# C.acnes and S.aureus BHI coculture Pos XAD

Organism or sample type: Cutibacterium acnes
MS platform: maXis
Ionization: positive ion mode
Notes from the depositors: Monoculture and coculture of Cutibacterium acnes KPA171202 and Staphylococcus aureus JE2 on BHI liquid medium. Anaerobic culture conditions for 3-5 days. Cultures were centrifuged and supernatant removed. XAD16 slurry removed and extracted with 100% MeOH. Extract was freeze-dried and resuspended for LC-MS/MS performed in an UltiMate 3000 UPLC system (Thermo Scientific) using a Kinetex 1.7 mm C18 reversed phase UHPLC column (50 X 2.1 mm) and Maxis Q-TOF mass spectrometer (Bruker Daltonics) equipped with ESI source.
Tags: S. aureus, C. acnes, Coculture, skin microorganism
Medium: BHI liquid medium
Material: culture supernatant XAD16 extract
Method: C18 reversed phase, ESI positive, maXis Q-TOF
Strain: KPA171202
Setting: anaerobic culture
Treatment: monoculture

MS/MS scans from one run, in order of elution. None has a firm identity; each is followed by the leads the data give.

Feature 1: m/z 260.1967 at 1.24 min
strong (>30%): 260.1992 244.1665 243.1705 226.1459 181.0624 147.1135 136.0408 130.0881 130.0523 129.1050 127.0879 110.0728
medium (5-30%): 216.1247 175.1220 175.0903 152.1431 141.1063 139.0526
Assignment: The ion is C12H26N3O3+. A better scan would help confirm this.

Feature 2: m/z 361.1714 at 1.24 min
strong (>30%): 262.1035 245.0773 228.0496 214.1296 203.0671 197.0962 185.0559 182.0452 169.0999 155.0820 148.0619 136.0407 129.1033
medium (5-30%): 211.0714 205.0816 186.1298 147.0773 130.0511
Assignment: C14H25N4O7+; most likely C14H24N4O7 as [M+H]+. No structure assigned.
Ranked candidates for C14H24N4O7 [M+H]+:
- Val-Asn-Glu, CC(C)C(N)C(=O)NC(CC(N)=O)C(=O)NC(CCC(=O)O)C(=O)O 51%
- Val-Asp-Gln, CC(C)C(N)C(=O)NC(CC(=O)O)C(=O)NC(CCC(N)=O)C(=O)O 6%
- something else 43%
Annotated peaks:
- 262.1035 = C9H16N3O6+ (loss of C5H9NO)
- 245.0773 = C9H13N2O6+
- 211.0714 = C9H11N2O4+
- 205.0816 = C7H13N2O5+
- 203.0671 = C7H11N2O5+
- 185.0559 = C7H9N2O4+
- 182.0452 = C8H8NO4+
- 155.0820 = C7H11N2O2+
- 148.0619 = C5H10NO4+
- 147.0773 = C5H11N2O3+
- 136.0407 = C7H6NO2+
- 130.0511 = C5H8NO3+
- 129.1033 = C6H13N2O+

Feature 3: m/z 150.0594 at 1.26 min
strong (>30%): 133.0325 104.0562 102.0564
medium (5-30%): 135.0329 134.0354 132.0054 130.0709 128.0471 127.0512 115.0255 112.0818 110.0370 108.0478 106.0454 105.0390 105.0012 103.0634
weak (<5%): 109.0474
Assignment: Losses from the precursor: NH3 to 133.0325, CH4S to 102.0564. Low-mass fragments fit 102.0564 C4H8NO2+.

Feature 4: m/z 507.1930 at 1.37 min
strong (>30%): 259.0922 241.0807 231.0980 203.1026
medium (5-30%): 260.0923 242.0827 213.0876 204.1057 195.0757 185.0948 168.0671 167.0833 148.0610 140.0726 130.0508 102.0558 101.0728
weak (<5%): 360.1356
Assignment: C19H31N4O12+; most likely C19H30N4O12 as [M+H]+. No structure assigned.
Ranked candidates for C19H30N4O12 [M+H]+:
- CC(O)C(N)C(=O)NC(CCC(=O)O)C(=O)NC(CCC(=O)O)C(=O)NC(CCC(=O)O)C(=O)O (in silico) 13%
- something else 87%
Annotated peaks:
- 260.0923 = C14H14NO4+
- 259.0922 = C10H15N2O6+
- 231.0980 = C9H15N2O5+
- 213.0876 = C9H13N2O4+
- 203.1026 = C8H15N2O4+
- 195.0757 = C9H11N2O3+
- 185.0948 = C11H11N3+•
- 168.0671 = C8H10NO3+
- 148.0610 = C5H10NO4+
- 130.0508 = C5H8NO3+
- 102.0558 = C4H8NO2+

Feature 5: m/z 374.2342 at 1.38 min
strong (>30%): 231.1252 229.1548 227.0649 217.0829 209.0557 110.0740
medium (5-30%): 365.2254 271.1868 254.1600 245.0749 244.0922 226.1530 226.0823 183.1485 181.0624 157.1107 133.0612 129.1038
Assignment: Low-mass fragments fit 129.1038 C6H13N2O+.

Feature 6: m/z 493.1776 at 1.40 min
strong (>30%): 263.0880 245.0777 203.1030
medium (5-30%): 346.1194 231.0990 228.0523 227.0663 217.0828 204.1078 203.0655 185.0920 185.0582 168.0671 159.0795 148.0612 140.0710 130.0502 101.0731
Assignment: C18H29N4O12+; most likely C18H28N4O12 as [M+H]+. No structure assigned.
Ranked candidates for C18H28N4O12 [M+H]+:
- CC(O)C(N)C(=O)NC(CCC(=O)O)C(=O)NC(CC(=O)O)C(=O)NC(CCC(=O)O)C(=O)O (in silico) 12%
- something else 88%
Annotated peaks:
- 263.0880 = C9H15N2O7+
- 245.0777 = C9H13N2O6+
- 231.0990 = C9H15N2O5+
- 228.0523 = C9H10NO6+
- 227.0663 = C9H11N2O5+
- 217.0828 = C8H13N2O5+
- 203.1030 = C8H15N2O4+
- 185.0920 = C8H13N2O3+
- 185.0582 = C10H7N3O+•
- 168.0671 = C8H10NO3+
- 148.0612 = C5H10NO4+
- 140.0710 = C7H10NO2+
- 130.0502 = C5H8NO3+

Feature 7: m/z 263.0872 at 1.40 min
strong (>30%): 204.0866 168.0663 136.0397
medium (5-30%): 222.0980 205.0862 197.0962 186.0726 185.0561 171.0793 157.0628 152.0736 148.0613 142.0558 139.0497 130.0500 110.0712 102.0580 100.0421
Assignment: Low-mass fragments fit 130.0500 C5H8NO3+, 110.0712 C5H8N3+. Candidate ion formulas, none certain: C9H15N2O7+ 0.42.

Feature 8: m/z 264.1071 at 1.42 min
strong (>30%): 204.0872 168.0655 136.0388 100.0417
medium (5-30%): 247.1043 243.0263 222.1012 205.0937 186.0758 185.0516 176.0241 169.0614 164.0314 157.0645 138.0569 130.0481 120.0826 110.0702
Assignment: Tentative composition C10H18NO7+.
Ranked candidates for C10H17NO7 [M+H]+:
- CC(=O)NC1C(O)OC(COC(C)=O)C(O)C1O 15%
- CC(=O)NC1C(O)OC(CO)C(OC(C)=O)C1O 5%
- something else 80%
Annotated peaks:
- 204.0872 = C8H14NO5+ (loss of C2H4O2)
- 186.0758 = C8H12NO4+ (loss of C2H6O3)
- 168.0655 = C8H10NO3+ (loss of C2H8O4)
- 136.0388 = C7H6NO2+

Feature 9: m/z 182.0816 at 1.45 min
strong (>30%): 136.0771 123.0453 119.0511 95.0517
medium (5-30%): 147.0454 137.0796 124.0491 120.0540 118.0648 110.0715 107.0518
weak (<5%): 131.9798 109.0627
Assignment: Tentative composition C9H12NO3+. Another ion of the same compound would help confirm this.
Annotated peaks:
- 147.0454 = C9H7O2+ (loss of H2O + NH3)
- 123.0453 = C7H7O2+ (loss of C2H5NO)

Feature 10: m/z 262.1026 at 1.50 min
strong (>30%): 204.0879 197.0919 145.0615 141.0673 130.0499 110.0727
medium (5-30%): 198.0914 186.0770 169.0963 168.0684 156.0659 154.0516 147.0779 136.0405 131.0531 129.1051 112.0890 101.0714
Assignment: C9H16N3O6+; most likely C9H15N3O6 as [M+H]+. No structure assigned.
Ranked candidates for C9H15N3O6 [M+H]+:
- aspartylglutamine, NC(=O)CCC(NC(=O)C(N)CC(=O)O)C(=O)O 7%
- gamma-Glutamylasparagine, NC(=O)CC(NC(=O)CCC(N)C(=O)O)C(=O)O 5%
- something else 88%
Annotated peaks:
- 204.0879 = C8H14NO5+ (loss of CH2N2O)
- 186.0770 = C8H12NO4+ (loss of CH4N2O2)
- 156.0659 = C7H10NO3+
- 147.0779 = C5H11N2O3+
- 145.0615 = C5H9N2O3+
- 141.0673 = C6H9N2O2+
- 136.0405 = C7H6NO2+
- 130.0499 = C5H8NO3+
- 101.0714 = C4H9N2O+

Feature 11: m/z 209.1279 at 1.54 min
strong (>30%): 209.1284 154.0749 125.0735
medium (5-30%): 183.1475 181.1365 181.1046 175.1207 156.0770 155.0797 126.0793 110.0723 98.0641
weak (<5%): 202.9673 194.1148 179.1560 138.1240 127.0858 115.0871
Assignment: Tentative composition C11H17N2O2+.

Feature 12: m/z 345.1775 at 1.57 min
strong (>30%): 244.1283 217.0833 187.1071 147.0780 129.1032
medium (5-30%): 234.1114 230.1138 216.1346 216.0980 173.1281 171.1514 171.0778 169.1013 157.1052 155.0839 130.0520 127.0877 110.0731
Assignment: C14H25N4O6+; most likely C14H24N4O6 as [M+H]+. No structure assigned.
Annotated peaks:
- 244.1283 = C10H18N3O4+
- 230.1138 = C9H16N3O4+
- 217.0833 = C8H13N2O5+
- 216.1346 = C9H18N3O3+
- 216.0980 = C8H14N3O4+
- 187.1071 = C8H15N2O3+
- 173.1281 = C8H17N2O2+
- 171.0778 = C7H11N2O3+
- 147.0780 = C5H11N2O3+
- 130.0520 = C8H6N2+•
- 129.1032 = C6H13N2O+
- 127.0877 = C6H11N2O+

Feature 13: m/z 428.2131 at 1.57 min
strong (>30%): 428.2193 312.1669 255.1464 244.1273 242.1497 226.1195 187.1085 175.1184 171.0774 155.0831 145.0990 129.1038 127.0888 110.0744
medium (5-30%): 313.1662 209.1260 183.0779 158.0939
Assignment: Low-mass fragments fit 129.1038 C6H13N2O+. Candidate ion formulas, none certain: C18H30N5O7+ 0.17.

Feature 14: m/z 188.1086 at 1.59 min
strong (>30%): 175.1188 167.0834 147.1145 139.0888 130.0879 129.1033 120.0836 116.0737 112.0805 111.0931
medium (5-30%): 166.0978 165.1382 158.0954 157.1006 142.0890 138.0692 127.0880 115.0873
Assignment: Low-mass fragments fit 111.0931 C6H11N2+.

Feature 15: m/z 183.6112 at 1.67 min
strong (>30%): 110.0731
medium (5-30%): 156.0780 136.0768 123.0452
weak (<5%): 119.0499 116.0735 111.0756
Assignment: No annotation.

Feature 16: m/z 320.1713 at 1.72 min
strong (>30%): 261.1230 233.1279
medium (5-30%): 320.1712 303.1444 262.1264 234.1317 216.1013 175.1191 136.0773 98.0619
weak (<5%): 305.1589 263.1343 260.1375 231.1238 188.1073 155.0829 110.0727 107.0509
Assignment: [M+H]+ of C15H21N5O3; a weak lead is N=C(N)NCCCC1NC(=O)C(Cc2ccc(O)cc2)NC1=O or something close to it.
Ranked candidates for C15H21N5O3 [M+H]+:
- N=C(N)NCCCC1NC(=O)C(Cc2ccc(O)cc2)NC1=O 66%
- something else 34%
Annotated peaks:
- 320.1712 = precursor
- 303.1444 = C15H19N4O3+ (loss of NH3)
- 188.1073 = C12H14NO+
- 175.1191 = C6H15N4O2+
- 155.0829 = C7H11N2O2+
- 136.0773 = C8H10NO+

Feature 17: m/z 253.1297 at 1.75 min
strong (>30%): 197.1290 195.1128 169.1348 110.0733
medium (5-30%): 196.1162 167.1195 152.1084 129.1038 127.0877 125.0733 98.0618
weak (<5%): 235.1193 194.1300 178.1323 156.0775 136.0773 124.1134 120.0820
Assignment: [M+H]+ of C11H16N4O3; a weak lead is Pro-His, O=C(O)C(Cc1cnc[nH]1)NC(=O)C1CCCN1 or something close to it. Likely class: Carboxylic acids and derivatives.
Ranked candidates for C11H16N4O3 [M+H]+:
- Pro-His, O=C(O)C(Cc1cnc[nH]1)NC(=O)C1CCCN1 39%
- Histidylproline, NC(Cc1c[nH]cn1)C(=O)N1CCCC1C(=O)O 6%
- something else 55%
Annotated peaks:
- 235.1193 = C11H15N4O2+ (loss of H2O)
- 197.1290 = C10H17N2O2+ (loss of CN2O)
- 195.1128 = C10H15N2O2+ (loss of CH2N2O)
- 194.1300 = C10H16N3O+ (loss of CHNO2)
- 169.1348 = C9H17N2O+ (loss of C2N2O2)
- 167.1195 = C9H15N2O+ (loss of C2H2N2O2)
- 152.1084 = C9H14NO+
- 136.0773 = C8H10NO+
- 129.1038 = C6H13N2O+
- 127.0877 = C6H11N2O+
- 124.1134 = C8H14N+
- 120.0820 = C8H10N+

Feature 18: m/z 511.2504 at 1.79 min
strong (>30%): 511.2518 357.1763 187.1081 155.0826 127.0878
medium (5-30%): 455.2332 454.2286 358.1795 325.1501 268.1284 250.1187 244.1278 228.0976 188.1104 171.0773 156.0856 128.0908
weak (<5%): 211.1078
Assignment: [M+H]+ of C22H34N6O8; a weak lead is CC(NC(=O)C1CCCN1C(=O)CNC(=O)C1CC(O)CN1C(=O)C1CCCN1C(=O)CN)C(=O)O or something close to it.
Ranked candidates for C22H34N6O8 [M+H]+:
- CC(NC(=O)C1CCCN1C(=O)CNC(=O)C1CC(O)CN1C(=O)C1CCCN1C(=O)CN)C(=O)O 57%
- something else 43%
Annotated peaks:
- 511.2518 = precursor
- 454.2286 = C20H32N5O7+ (loss of C2H3NO)
- 250.1187 = C12H16N3O3+
- 244.1278 = C5H18N5O6+
- 211.1078 = C10H15N2O3+
- 187.1081 = C8H15N2O3+
- 171.0773 = C7H11N2O3+
- 155.0826 = C7H11N2O2+
- 127.0878 = C6H11N2O+

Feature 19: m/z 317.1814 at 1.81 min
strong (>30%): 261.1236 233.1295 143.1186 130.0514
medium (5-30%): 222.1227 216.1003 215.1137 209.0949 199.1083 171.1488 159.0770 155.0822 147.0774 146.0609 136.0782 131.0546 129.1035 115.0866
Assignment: C13H25N4O5+; most likely C13H24N4O5 as [M+H]+. No structure assigned.
Annotated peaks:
- 215.1137 = C8H15N4O3+
- 199.1083 = C9H15N2O3+
- 171.1488 = C9H19N2O+
- 159.0770 = C6H11N2O3+
- 155.0822 = C7H11N2O2+
- 147.0774 = C5H11N2O3+
- 146.0609 = C9H8NO+
- 143.1186 = C7H15N2O+
- 130.0514 = C5H8NO3+
- 129.1035 = C6H13N2O+
- 115.0866 = C5H11N2O+

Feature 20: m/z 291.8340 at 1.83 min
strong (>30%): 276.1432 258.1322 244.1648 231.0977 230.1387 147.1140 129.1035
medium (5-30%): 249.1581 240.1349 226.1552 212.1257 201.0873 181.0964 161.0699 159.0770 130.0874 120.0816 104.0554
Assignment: No confident match or formula.

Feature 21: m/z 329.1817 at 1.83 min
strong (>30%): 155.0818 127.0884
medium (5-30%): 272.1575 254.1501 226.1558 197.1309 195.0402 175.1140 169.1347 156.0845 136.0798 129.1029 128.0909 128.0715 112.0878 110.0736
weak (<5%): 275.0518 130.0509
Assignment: C14H25N4O5+; most likely C14H24N4O5 as [M+H]+. No structure assigned.
Ranked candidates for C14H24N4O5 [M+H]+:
- CC(C)C(NC(=O)C1CCCN1C(=O)CN)C(=O)NCC(=O)O (in silico) 17%
- something else 83%
Annotated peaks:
- 254.1501 = C12H20N3O3+ (loss of C2H5NO2)
- 226.1558 = C11H20N3O2+
- 169.1347 = C9H17N2O+
- 155.0818 = C7H11N2O2+
- 129.1029 = C6H13N2O+
- 128.0715 = C6H10NO2+
- 112.0878 = C5H10N3+

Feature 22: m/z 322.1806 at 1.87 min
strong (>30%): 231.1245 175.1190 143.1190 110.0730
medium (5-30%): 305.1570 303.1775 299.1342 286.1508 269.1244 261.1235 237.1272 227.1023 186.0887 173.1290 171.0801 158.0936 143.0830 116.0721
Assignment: Losses from the precursor: NH3 to 305.1570. Low-mass fragments fit 143.1190 C7H15N2O+, 116.0721 C5H10NO2+.

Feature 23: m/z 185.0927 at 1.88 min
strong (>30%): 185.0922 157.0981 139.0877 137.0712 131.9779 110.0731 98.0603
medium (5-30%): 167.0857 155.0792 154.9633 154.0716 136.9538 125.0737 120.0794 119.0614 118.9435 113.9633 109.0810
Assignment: C8H13N2O3+; most likely C8H12N2O3 as [M+H]+. No structure assigned.
Annotated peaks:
- 185.0922 = precursor
- 157.0981 = C7H13N2O2+ (loss of CO)
- 139.0877 = C7H11N2O+ (loss of CH2O2)
- 137.0712 = C7H9N2O+ (loss of CH4O2)
- 119.0614 = C7H7N2+ (loss of CH6O3)
- 98.0603 = C5H8NO+ (loss of C3H5NO2)

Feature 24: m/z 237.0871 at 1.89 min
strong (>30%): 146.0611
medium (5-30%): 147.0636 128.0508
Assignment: C11H13N2O4+; most likely C11H12N2O4 as [M+H]+. No structure assigned.
Ranked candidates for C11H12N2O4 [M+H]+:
- 3-(3-hydroxy-2-oxo-2,3-dihydro-1H-indol-3-yl)-alanine, NC(CC1(O)C(=O)Nc2ccccc21)C(=O)O 22%
- Formylkynurenine, NC(CC(=O)c1ccccc1NC=O)C(=O)O 11%
- something else 67%
Annotated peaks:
- 146.0611 = C9H8NO+ (loss of C2H5NO3)
- 128.0508 = C9H6N+

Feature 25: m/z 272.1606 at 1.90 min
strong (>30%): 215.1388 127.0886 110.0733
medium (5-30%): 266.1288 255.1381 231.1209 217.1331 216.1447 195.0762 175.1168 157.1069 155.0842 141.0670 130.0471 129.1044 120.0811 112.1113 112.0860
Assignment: Tentative composition C12H22N3O4+.
Ranked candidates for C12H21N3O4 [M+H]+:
- Gly-Pro-Val, CC(C)C(NC(=O)C1CCCN1C(=O)CN)C(=O)O 20%
- something else 80%
Annotated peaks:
- 215.1388 = C10H19N2O3+ (loss of C2H3NO)
- 195.0762 = C9H11N2O3+ (loss of C3H11NO)
- 141.0670 = C6H9N2O2+
- 120.0811 = C8H10N+
- 112.1113 = C7H14N+
